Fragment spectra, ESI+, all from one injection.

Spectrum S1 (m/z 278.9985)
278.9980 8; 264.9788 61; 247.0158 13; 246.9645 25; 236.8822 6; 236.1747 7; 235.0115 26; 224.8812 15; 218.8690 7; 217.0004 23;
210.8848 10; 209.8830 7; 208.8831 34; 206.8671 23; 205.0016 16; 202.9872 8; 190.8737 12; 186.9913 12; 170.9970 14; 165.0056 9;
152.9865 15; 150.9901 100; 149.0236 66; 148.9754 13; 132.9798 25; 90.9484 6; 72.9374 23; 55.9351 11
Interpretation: Reads as inorganic or metal-containing ion. (p = 0.80) The spectrum may be mixed. RT = 19.2 min Collision energy 32.

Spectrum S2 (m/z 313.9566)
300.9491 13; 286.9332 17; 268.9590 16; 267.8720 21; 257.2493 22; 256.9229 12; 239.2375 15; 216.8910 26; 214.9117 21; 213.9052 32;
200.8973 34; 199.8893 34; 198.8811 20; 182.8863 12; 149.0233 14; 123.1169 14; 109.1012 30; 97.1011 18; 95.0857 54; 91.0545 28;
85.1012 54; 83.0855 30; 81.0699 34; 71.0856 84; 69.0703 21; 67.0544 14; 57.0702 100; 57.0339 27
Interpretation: Reads as inorganic or metal-containing ion. This scan alone may not settle the call. (p = 0.78) The spectrum may be mixed. RT = 19.2 min Collision energy 32.

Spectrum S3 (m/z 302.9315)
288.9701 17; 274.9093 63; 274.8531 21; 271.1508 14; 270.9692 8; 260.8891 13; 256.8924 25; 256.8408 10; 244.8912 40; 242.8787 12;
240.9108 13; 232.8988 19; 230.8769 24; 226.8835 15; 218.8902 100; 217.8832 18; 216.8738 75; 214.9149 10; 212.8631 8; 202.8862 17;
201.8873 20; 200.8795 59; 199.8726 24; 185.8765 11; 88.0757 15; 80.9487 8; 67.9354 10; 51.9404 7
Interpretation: Reads as inorganic or metal-containing ion. (p = 0.80) The spectrum may be mixed. RT = 19.2 min Collision energy 32.

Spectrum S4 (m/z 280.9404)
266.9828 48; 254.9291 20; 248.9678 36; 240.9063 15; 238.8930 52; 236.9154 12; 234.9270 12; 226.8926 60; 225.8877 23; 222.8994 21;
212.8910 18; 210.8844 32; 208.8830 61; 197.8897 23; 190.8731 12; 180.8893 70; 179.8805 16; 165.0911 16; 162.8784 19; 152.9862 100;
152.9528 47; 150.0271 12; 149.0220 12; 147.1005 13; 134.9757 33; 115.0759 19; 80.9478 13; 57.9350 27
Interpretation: Reads as inorganic or metal-containing ion. (p = 0.80) The spectrum may be mixed. RT = 19.2 min Collision energy 32.

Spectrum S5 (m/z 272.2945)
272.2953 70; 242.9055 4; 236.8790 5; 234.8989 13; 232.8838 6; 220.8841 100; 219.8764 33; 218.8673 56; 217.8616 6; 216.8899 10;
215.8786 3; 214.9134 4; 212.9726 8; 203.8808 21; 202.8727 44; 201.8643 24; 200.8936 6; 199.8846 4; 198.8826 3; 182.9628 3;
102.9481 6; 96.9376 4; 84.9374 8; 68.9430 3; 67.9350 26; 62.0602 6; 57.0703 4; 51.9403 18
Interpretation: Reads as inorganic or metal-containing ion. (p = 0.80) The spectrum may be mixed. RT = 19.2 min Collision energy 32.

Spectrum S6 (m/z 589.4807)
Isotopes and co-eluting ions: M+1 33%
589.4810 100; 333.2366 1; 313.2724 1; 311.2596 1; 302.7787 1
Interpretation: Ion formula C35H66NaO5+; adduct and structure open. This ion alone may not settle the call. RT = 19.3 min Collision energy 32.

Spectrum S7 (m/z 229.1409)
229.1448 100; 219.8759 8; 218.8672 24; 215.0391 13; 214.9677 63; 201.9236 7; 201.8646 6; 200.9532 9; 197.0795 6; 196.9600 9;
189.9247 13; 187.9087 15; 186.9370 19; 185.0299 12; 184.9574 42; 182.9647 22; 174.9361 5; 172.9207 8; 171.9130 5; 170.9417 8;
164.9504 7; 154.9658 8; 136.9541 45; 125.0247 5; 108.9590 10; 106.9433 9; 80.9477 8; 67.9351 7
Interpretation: Reads as inorganic or metal-containing ion. (p = 0.80) The spectrum may be mixed. RT = 19.3 min Collision energy 32.

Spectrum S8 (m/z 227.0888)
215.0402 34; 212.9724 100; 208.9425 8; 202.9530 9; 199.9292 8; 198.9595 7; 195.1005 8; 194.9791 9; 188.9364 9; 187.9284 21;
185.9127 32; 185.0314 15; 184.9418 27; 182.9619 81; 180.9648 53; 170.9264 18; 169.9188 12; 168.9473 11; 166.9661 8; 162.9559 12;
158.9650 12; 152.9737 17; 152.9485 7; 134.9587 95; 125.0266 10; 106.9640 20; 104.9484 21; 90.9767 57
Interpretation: Reads as inorganic or metal-containing ion. (p = 0.80) The spectrum may be mixed. RT = 19.3 min Collision energy 32.

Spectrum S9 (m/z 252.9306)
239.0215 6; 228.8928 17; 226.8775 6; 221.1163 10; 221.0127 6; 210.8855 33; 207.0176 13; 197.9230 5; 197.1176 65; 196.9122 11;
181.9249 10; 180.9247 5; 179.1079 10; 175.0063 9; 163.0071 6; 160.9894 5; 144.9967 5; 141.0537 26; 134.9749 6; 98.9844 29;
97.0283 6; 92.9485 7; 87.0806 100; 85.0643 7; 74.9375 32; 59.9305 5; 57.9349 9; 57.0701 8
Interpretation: Formula: undetermined. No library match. The spectrum may be mixed. RT = 19.3 min Collision energy 32.

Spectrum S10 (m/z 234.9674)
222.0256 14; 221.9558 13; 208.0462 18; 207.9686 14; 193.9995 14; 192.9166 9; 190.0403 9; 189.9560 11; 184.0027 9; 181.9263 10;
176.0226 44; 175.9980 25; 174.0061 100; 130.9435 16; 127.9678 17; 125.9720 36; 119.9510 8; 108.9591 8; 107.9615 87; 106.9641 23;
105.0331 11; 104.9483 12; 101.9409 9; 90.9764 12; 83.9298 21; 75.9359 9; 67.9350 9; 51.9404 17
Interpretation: Reads as inorganic or metal-containing ion. (p = 0.80). RT = 19.3 min Collision energy 32.

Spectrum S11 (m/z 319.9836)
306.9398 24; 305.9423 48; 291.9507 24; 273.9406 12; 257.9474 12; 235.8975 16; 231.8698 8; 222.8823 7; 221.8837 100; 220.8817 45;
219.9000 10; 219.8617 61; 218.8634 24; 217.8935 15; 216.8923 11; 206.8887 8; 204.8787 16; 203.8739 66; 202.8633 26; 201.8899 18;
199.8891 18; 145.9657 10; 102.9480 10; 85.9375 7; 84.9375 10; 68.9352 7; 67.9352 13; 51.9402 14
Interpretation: Reads as inorganic or metal-containing ion. (p = 0.80). RT = 19.3 min Collision energy 32.

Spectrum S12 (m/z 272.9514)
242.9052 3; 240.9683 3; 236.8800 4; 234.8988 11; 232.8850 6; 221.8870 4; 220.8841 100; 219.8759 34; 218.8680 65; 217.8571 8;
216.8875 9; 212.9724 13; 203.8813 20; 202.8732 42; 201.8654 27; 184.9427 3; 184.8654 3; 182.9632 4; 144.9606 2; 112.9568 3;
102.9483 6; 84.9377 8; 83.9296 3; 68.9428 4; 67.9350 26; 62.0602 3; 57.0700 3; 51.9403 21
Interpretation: Reads as inorganic or metal-containing ion. (p = 0.80) The spectrum may be mixed. RT = 19.3 min Collision energy 32.

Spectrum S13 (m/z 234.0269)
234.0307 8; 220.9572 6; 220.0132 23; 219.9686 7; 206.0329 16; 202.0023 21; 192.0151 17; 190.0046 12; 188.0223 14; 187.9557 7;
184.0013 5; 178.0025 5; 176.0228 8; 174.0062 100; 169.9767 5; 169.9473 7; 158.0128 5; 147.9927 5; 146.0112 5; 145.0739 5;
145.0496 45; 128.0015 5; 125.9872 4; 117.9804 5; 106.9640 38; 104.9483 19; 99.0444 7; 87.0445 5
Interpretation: Losses from the precursor: CO to 206.0329, CH2O2 to 188.0223, C2H4O2 to 174.0062. Low-mass fragments fit 145.0496 C6H9O4+, 99.0444 C5H7O2+. Formula: undetermined. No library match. RT = 19.3 min Collision energy 32.

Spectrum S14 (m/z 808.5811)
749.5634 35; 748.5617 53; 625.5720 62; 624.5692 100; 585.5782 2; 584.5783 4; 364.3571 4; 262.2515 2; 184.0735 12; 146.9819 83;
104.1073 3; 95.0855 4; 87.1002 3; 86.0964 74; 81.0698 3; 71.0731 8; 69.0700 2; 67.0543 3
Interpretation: Tentatively the lipid PC 36:2 (C44H84NO8P, [M+Na]+). This scan alone may not settle the call. (p = 0.64) The spectrum may be mixed. RT = 19.3 min Collision energy 32.
Annotated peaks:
86.0964 C5H12N+
146.9819 C2H5NaO4P+
584.5783 C40H74NO+
624.5692 C40H75NNaO2+
748.5617 C42H80NNaO6P+ (C2H4O2 lost)

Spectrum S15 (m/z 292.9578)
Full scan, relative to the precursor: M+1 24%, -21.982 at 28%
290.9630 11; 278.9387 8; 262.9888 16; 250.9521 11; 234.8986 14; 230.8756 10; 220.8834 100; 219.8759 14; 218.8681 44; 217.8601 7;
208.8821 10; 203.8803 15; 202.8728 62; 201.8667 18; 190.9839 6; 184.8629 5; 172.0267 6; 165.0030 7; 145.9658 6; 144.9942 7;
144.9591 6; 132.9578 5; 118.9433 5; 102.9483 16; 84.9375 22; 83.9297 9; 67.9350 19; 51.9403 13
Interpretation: Reads as inorganic or metal-containing ion. (p = 0.80). RT = 19.3 min Collision energy 32.

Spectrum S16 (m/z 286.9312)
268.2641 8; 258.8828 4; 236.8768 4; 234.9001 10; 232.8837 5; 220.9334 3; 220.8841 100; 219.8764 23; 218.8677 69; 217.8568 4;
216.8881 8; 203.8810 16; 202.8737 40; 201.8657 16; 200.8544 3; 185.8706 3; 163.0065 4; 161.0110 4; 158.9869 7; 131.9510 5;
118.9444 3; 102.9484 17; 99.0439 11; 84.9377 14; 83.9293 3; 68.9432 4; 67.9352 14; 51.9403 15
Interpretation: Reads as inorganic or metal-containing ion. (p = 0.80). RT = 19.3 min Collision energy 32.

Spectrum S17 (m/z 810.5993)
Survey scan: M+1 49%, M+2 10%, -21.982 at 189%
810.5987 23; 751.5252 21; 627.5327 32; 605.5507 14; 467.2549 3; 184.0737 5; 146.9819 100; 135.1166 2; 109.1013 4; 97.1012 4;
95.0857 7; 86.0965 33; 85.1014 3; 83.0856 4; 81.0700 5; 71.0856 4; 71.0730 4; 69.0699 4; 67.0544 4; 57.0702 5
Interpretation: Ion formula C46H85NO8P+; adduct and structure open. This scan alone may not settle the call. RT = 19.3 min Collision energy 32.

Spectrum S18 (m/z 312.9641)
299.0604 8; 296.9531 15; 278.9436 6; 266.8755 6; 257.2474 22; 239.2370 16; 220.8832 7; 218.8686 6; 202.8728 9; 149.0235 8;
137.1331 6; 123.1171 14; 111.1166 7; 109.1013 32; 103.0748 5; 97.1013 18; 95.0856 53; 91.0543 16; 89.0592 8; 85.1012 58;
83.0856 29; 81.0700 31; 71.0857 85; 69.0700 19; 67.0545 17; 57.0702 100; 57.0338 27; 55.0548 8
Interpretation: Reads as inorganic or metal-containing ion. This scan alone may not settle the call. (p = 0.78) The spectrum may be mixed. RT = 19.4 min Collision energy 32.

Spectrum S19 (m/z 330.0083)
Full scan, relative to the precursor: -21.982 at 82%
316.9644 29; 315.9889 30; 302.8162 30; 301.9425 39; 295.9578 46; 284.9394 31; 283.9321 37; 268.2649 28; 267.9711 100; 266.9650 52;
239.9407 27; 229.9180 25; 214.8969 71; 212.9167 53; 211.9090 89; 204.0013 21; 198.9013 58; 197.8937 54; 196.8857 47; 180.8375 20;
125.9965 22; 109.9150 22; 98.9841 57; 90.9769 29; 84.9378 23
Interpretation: Reads as inorganic or metal-containing ion. (p = 0.80). RT = 19.4 min Collision energy 32.

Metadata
Organism or sample type: Homo sapiens
MS platform: Thermo Q Exactive HF-X Orbitrap
Material: NIST SRM 1950 blood plasma
Run type: standard
This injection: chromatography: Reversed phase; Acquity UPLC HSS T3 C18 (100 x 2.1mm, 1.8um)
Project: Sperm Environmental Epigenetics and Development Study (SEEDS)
